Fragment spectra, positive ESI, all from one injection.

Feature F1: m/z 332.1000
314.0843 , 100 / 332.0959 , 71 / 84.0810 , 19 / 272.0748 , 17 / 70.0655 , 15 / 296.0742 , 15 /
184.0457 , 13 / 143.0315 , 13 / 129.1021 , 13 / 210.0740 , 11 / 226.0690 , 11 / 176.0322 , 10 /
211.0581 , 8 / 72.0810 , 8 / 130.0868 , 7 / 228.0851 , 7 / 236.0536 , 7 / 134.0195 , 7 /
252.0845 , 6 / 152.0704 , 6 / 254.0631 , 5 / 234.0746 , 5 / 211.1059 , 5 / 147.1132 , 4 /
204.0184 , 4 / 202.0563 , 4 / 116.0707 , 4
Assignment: By mass alone: 130.0868 C6H12NO2+, 129.1021 C6H13N2O+, 84.0810 C5H10N+, 72.0810 C4H10N+, 70.0655 C4H8N+. Commonly read as 84.0810 (lysine or pipecolate immonium), 70.0655 (proline immonium), though other structures fit. Retention 16 s.

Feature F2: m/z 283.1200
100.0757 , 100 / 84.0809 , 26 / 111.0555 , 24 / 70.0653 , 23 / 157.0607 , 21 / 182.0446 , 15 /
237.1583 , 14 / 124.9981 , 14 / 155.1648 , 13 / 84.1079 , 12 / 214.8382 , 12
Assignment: By mass alone: 111.0555 C5H7N2O+, 100.0757 C5H10NO+, 84.0809 C5H10N+, 70.0653 C4H8N+. Commonly read as 84.0809 (lysine or pipecolate immonium), 70.0653 (proline immonium), though other structures fit. Retention 122 s.

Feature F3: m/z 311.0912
149.0598 , 100 [C9H9O2+] / 165.0546 , 12 [C9H9O3+] / 295.0966 , 9 / 84.0808 , 6 / 123.0438 , 6 [C7H7O2+] / 295.2043 , 4
Assignment: Tentative composition C18H15O5+. Retention 180 s.

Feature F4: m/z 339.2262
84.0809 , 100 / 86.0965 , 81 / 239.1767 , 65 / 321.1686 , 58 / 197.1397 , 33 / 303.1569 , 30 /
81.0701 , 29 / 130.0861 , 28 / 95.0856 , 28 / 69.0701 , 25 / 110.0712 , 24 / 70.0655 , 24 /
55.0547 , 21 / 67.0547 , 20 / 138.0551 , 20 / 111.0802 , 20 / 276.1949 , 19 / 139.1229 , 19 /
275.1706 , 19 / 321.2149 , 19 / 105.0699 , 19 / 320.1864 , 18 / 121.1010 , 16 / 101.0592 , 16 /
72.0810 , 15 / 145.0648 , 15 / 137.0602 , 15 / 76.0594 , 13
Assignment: Neutral losses: H2O to 321.2149. By mass alone: 139.1229 C8H15N2+, 138.0551 C7H8NO2+, 137.0602 C8H9O2+, 130.0861 C6H12NO2+, 121.1010 C9H13+, 111.0802 C7H11O+, 110.0712 C5H8N3+, 105.0699 C8H9+, 95.0856 C7H11+, 86.0965 C5H12N+, 84.0809 C5H10N+, 81.0701 C6H9+, 72.0810 C4H10N+, 70.0655 C4H8N+, 69.0701 C5H9+, 67.0547 C5H7+, 55.0547 C4H7+. Commonly read as 110.0712 (histidine immonium), 86.0965 (leucine or isoleucine immonium), 84.0809 (lysine or pipecolate immonium), though other structures fit. Retention 192 s.

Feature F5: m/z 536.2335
536.2351 , 100 [precursor] / 500.2146 , 22 [C24H30N5O7+ (loss of 2 H2O)] / 518.2256 , 20 [C24H32N5O8+ (loss of H2O)] / 84.0809 , 6 [C5H10N+] / 130.0862 , 5 [C6H12NO2+] / 70.0655 , 5 [C4H8N+] /
123.0800 , 5 [C8H11O+] / 130.0984 , 4 [C5H12N3O+] / 373.4068 , 3 / 214.8084 , 3 / 80.0287 , 3 / 155.1975 , 3 /
89.8964 , 3 / 64.9576 , 3 / 53.9785 , 2
Assignment: Tentative composition C24H34N5O9+. This scan alone may not settle the call. Retention 219 s.

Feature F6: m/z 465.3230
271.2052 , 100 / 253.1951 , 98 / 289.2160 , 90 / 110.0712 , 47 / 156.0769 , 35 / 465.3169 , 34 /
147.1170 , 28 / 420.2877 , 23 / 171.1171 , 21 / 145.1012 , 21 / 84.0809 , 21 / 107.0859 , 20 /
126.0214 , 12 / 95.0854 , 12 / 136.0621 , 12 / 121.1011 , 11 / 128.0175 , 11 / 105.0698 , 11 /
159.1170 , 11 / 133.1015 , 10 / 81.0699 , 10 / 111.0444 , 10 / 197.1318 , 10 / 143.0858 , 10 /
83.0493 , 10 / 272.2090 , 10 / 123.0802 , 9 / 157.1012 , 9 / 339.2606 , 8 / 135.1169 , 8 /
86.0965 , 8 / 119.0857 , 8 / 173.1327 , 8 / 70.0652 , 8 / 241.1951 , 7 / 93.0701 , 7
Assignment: By mass alone: 173.1327 C13H17+, 171.1171 C13H15+, 159.1170 C12H15+, 157.1012 C12H13+, 156.0769 C6H10N3O2+, 147.1170 C11H15+, 145.1012 C11H13+, 143.0858 C11H11+, 136.0621 C5H6N5+, 135.1169 C10H15+, 133.1015 C10H13+, 121.1011 C9H13+, 119.0857 C9H11+, 111.0444 C6H7O2+, 110.0712 C5H8N3+, 107.0859 C8H11+, 105.0698 C8H9+, 95.0854 C7H11+, 93.0701 C7H9+, 86.0965 C5H12N+, 84.0809 C5H10N+, 83.0493 C5H7O+, 81.0699 C6H9+, 70.0652 C4H8N+. Commonly read as 110.0712 (histidine immonium), 84.0809 (lysine or pipecolate immonium), though other structures fit. Formula candidates: C28H41N4O2+, score 0.17. Retention 225 s.

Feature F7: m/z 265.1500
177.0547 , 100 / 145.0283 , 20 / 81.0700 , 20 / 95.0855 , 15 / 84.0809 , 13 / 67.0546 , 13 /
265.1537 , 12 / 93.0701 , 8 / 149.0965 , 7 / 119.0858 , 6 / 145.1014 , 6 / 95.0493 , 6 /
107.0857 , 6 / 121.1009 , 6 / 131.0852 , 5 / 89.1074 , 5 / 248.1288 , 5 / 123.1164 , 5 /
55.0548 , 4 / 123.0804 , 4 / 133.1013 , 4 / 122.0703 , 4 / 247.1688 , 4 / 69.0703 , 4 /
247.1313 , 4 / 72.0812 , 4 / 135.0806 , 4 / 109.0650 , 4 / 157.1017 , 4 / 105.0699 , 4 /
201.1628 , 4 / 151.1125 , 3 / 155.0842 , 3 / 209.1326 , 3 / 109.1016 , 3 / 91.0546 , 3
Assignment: By mass alone: 123.1164 C9H15+, 121.1009 C9H13+, 89.1074 C4H13N2+, 84.0809 C5H10N+. Retention 228 s.

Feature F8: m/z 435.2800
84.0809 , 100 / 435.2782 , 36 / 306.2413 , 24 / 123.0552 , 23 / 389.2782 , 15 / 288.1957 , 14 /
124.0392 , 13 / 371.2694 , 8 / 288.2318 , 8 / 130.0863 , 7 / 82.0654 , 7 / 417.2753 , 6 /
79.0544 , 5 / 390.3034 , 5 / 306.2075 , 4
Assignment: By mass alone: 130.0863 C6H12NO2+, 124.0392 C6H6NO2+, 123.0552 C6H7N2O+, 84.0809 C5H10N+, 82.0654 C5H8N+. Commonly read as 84.0809 (lysine or pipecolate immonium), though other structures fit. Retention 230 s.

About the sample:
Organism or sample type: Mus musculus
Mass spectrometer: Q Exactive
Study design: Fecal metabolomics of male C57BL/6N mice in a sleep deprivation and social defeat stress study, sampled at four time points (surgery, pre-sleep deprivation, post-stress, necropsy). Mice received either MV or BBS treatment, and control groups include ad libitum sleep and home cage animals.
Sample metadata: method: C18 reverse phase, positive mode, Q Exactive; latitude and longitude as deposited: 42.06 N, 87.67 W; material: stool; strain: C57BL/6N; extract: methanol-water (1:1); sleep: ad libitum; time: post stress; treatment: BBS (control)
Dataset: ONR Primary - Stool
